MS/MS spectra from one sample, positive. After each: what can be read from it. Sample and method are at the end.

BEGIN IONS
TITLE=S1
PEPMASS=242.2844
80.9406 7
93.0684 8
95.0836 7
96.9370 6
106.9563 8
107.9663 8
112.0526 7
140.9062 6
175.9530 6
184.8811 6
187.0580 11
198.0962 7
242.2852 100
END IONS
Tentative composition C16H36N+. It comes off at 13.4 min.

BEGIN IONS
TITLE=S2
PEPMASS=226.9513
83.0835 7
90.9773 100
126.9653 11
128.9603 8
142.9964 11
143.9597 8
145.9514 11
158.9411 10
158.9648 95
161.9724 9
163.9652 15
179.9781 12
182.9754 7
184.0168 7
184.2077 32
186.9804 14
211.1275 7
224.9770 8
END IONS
Likely salt cluster ion: C3H3O6Na4+. It comes off at 14.3 min.

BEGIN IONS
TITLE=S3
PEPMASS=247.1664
80.9453 20
83.0600 12 C4H7N2+ (C8H12N4 lost)
108.9889 7
117.9807 8
119.9681 9
124.0873 100 C6H10N3+ (C6H9N3 lost)
125.0880 18
148.0870 28 C8H10N3+ (C4H9N3 lost)
151.1193 15
165.1123 7 C8H13N4+ (C4H6N2 lost)
188.9983 12
204.9911 6
205.1123 12
206.1416 9
END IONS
Ion formula C12H19N6+; adduct and structure open. A better scan would help confirm this. It comes off at 13.1 min.

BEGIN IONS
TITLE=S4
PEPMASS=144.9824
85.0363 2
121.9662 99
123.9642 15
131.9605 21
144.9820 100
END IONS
Reads as inorganic or metal-containing ion. It comes off at 14.0 min.

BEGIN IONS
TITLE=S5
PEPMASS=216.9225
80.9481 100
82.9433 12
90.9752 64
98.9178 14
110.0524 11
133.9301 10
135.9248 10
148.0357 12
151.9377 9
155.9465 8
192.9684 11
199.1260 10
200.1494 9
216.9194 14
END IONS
Reads as inorganic or metal-containing ion. It comes off at 13.1 min.

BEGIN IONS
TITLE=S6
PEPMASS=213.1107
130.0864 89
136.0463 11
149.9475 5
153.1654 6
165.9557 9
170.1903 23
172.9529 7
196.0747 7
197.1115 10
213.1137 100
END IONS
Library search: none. Formula: undetermined. It comes off at 13.2 min.

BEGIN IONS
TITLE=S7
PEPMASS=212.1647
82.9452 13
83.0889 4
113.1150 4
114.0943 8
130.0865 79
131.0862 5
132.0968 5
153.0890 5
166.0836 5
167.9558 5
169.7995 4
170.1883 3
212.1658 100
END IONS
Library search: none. Candidate ion formulas, none certain: C12H22NO2+ 0.27. Low-mass fragments fit 130.0865 C6H12NO2+. It comes off at 14.1 min.

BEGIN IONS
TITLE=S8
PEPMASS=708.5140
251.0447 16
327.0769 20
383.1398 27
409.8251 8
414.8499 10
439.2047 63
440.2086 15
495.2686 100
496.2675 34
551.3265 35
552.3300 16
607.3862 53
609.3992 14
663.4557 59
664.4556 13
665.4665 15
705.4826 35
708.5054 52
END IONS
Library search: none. Candidate ion formulas, none certain: C37H75NO9P+ 0.24. Losses from the precursor: C2H7N to 663.4557. It comes off at 13.3 min.

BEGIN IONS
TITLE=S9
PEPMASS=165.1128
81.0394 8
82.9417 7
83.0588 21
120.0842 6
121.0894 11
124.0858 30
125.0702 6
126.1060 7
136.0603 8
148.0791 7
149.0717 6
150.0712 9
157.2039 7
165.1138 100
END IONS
Ion formula C8H13N4+; adduct and structure open. A better scan would help confirm this. It comes off at 14.3 min.

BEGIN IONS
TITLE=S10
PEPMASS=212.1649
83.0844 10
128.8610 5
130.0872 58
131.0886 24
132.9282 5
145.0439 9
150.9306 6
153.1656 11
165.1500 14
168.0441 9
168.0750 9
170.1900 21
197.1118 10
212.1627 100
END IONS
Tentative composition C12H22NO2+. A better scan would help confirm this. It comes off at 13.5 min.

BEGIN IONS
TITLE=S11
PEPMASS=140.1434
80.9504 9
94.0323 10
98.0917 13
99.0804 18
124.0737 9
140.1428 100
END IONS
Tentative composition C9H18N+. It comes off at 14.6 min.

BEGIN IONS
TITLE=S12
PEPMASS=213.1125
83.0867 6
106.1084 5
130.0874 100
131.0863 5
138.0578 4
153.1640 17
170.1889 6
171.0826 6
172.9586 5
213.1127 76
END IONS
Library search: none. Formula: undetermined. It comes off at 14.4 min.

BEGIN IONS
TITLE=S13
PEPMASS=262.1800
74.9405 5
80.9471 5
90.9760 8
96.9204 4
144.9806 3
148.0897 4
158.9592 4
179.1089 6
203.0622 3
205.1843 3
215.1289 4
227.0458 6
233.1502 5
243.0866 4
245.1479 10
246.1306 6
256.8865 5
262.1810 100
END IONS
Tentative composition C16H24NO2+. It comes off at 13.6 min.

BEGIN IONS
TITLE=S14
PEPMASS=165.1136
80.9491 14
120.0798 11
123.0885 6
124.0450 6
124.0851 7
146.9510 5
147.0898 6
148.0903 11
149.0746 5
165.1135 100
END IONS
Tentative composition C8H13N4+. A better scan would help confirm this. It comes off at 13.7 min.

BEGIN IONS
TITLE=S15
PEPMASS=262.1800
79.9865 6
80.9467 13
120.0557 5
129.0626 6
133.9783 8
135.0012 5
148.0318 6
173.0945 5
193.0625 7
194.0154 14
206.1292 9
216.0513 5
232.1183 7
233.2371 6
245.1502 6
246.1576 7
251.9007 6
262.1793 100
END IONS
Tentative composition C16H24NO2+. It comes off at 13.1 min.

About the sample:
Sample origin: Mus musculus
MS platform: Bruker impact HD (Q-TOF)
Study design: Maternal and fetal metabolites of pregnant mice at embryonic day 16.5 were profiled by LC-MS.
Run details: time: embryonic day 16.5
Data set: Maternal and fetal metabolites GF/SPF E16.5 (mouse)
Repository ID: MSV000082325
